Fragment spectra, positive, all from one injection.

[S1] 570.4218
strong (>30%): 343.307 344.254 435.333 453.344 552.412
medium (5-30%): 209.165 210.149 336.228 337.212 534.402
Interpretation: Tentative composition C29H56N5O6+. Retention 1956 s.
Peak assignments: m/z 209.165 C12H21N2O+ | m/z 210.149 C12H20NO2+ | m/z 336.228 C18H30N3O3+ | m/z 337.212 C18H29N2O4+ | m/z 343.307 C18H39N4O2+ | m/z 344.254 C17H34N3O4+ | m/z 435.333 C24H43N4O3+ | m/z 453.344 C24H45N4O4+ | m/z 534.402 C29H52N5O4+ (loss of 2 H2O) | m/z 552.412 C29H54N5O5+ (loss of H2O)

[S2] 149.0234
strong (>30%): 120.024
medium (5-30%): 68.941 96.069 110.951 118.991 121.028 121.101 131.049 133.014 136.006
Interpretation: Tentative composition C8H5O3+. Much of the strong signal is not assigned to this ion. Retention 1959 s.

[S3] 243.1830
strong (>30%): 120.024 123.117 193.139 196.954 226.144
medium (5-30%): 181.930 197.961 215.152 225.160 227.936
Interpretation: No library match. No confident formula. Precursor loses C2H4 to 215.152. Fragments with one fitting formula: 123.117 C9H15+. Retention 1985 s.

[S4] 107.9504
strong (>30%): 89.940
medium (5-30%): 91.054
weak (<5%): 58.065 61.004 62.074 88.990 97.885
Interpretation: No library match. No confident formula. Precursor loses H2O to 89.940. Retention 1997 s.

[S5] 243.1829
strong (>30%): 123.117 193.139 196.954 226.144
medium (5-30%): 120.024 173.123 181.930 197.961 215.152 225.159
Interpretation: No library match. No confident formula. Precursor loses C2H4 to 215.152. Fragments with one fitting formula: 123.117 C9H15+. Retention 2053 s.

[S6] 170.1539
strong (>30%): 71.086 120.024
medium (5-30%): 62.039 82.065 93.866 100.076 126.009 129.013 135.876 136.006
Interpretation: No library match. No confident formula. Fragments with one fitting formula: 82.065 C5H8N+, 71.086 C5H11+. Retention 2076 s.

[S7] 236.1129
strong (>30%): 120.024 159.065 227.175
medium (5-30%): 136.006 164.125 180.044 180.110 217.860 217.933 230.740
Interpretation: Tentative composition C9H18NO6+. Much of the strong signal is not assigned to this ion. Retention 2101 s.

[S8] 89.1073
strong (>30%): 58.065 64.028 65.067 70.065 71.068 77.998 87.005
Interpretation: Tentative composition C4H13N2+. Much of the strong signal is not assigned to this ion. Retention 2120 s.

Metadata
Source given for the study: environmental samples
MS platform: LTQ Orbitrap Velos Pro
Health: hydraulic fracturing unimpacted
Setting: East Elk stream
Material: stream water
Time: day 7
Treatment: DBNPA biocide
Microcosm type: biotic
Title: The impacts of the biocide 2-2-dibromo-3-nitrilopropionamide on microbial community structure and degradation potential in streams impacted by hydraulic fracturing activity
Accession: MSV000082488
